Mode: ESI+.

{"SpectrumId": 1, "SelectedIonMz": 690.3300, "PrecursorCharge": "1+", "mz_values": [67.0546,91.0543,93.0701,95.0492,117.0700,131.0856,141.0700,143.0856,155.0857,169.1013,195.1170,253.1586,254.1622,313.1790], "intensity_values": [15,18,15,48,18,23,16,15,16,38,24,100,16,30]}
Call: C32H52NO15+; most likely C32H48O15 as [M+NH4]+. No structure assigned. Eluted at 3.5 min.
Peak formulas, by exact mass: 313.1790 C20H25O3+ | 253.1586 C18H21O+ | 195.1170 C15H15+ | 169.1013 C13H13+ | 155.0857 C12H11+ | 143.0856 C11H11+ | 141.0700 C11H9+ | 131.0856 C10H11+ | 117.0700 C9H9+ | 95.0492 C6H7O+ | 93.0701 C7H9+ | 91.0543 C7H7+ | 67.0546 C5H7+

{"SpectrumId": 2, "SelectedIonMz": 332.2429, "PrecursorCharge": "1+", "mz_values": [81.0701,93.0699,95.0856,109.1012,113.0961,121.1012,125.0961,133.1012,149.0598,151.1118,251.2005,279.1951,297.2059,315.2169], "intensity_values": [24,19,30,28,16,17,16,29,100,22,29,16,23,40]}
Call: Best ion formula, uncertain: C17H34NO5+. The call may need more than this one scan. Eluted at 3.5 min.
Peak formulas, by exact mass: 315.2169 C17H31O5+ (NH3 lost) | 297.2059 C17H29O4+ (H2O + NH3 lost) | 279.1951 C17H27O3+ (2 H2O + NH3 lost) | 251.2005 C16H27O2+ (CH7NO3 lost) | 151.1118 C10H15O+ | 149.0598 C9H9O2+ | 133.1012 C10H13+ | 113.0961 C7H13O+ | 109.1012 C8H13+ | 95.0856 C7H11+ | 93.0699 C7H9+ | 81.0701 C6H9+

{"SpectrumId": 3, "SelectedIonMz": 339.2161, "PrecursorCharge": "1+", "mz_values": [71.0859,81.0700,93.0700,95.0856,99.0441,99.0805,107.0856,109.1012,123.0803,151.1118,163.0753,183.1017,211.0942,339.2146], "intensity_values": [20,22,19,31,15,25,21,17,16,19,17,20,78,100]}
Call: C19H31O5+; most likely C19H30O5 as [M+H]+. No structure assigned. Eluted at 3.5 min.
Peak formulas, by exact mass: 339.2146 C19H31O5+ precursor | 183.1017 C10H15O3+ | 163.0753 C10H11O2+ | 151.1118 C10H15O+ | 109.1012 C8H13+ | 107.0856 C8H11+ | 99.0805 C6H11O+ | 99.0441 C5H7O2+ | 95.0856 C7H11+ | 93.0700 C7H9+ | 81.0700 C6H9+ | 71.0859 C5H11+
Possible structures for C19H30O5 [M+H]+ (probability): idebenone, COC1=C(OC)C(=O)C(CCCCCCCCCCO)=C(C)C1=O: 17% | none of these: 83%

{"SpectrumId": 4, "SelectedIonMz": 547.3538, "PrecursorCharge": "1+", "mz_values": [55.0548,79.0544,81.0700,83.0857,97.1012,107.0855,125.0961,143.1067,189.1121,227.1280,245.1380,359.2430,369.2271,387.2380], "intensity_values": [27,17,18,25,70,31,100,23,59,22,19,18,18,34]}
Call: Low-mass fragments fit 107.0855 C8H11+, 97.1012 C7H13+, 83.0857 C6H11+, 81.0700 C6H9+, 79.0544 C6H7+, 55.0548 C4H7+. Eluted at 3.5 min.

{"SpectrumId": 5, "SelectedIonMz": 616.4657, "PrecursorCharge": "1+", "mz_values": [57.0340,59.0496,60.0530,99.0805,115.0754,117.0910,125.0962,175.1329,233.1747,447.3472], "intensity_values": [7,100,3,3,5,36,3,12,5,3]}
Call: [M+NH4]+ of C30H62O11, probably PPG (10), CC(O)COC(C)COC(C)COC(C)COC(C)COC(C)COC(C)COC(C)COC(C)COC(C)CO. Class: Organooxygen compounds. Eluted at 3.5 min.
Peak formulas, by exact mass: 233.1747 C12H25O4+ | 175.1329 C9H19O3+ | 117.0910 C6H13O2+ | 115.0754 C6H11O2+ | 59.0496 C3H7O+ | 57.0340 C3H5O+
Possible structures for C30H62O11 [M+NH4]+ (probability): PPG (10), CC(O)COC(C)COC(C)COC(C)COC(C)COC(C)COC(C)COC(C)COC(C)COC(C)CO: 80% | CC(O)COC(C)COC(C)COC(C)COC(C)COCC(C)OCC(C)OCC(C)OCC(C)OCC(C)O: 6% | none of these: 14%

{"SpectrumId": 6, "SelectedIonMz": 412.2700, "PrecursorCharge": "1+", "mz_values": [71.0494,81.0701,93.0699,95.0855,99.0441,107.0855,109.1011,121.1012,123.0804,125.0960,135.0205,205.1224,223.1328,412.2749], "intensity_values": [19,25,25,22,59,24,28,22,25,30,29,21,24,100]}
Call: Low-mass fragments fit 109.1011 C8H13+, 107.0855 C8H11+, 95.0855 C7H11+, 93.0699 C7H9+, 81.0701 C6H9+. Eluted at 3.5 min.

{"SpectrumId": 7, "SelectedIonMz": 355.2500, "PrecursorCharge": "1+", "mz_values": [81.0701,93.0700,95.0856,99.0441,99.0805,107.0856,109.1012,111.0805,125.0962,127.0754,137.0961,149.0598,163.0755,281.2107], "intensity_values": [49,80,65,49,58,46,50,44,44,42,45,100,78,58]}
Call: Best ion formula, uncertain: C20H35O5+. This scan alone may not settle the call. Eluted at 3.5 min.
Peak formulas, by exact mass: 281.2107 C17H29O3+ (C3H6O2 lost) | 163.0755 C10H11O2+ | 149.0598 C9H9O2+ | 137.0961 C9H13O+ | 127.0754 C7H11O2+ | 111.0805 C7H11O+ | 109.1012 C8H13+ | 107.0856 C8H11+ | 99.0805 C6H11O+ | 99.0441 C5H7O2+ | 95.0856 C7H11+ | 93.0700 C7H9+ | 81.0701 C6H9+

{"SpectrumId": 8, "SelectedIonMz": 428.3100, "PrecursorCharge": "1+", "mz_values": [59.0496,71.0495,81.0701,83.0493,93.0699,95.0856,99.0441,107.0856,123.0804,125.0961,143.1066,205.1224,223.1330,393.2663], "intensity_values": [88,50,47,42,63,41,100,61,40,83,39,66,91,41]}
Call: Low-mass fragments fit 107.0856 C8H11+, 95.0856 C7H11+, 93.0699 C7H9+, 81.0701 C6H9+, 59.0496 C3H7O+. Eluted at 3.5 min.

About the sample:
Sample origin: Homo sapiens
Mass spectrometer: Q Exactive
Method: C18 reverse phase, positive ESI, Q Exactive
Material: arm skin swab
Extract: ethanol-water (9:1)
Time: day 4
Tags: SEED, untargeted metabolomics, fecal
Repository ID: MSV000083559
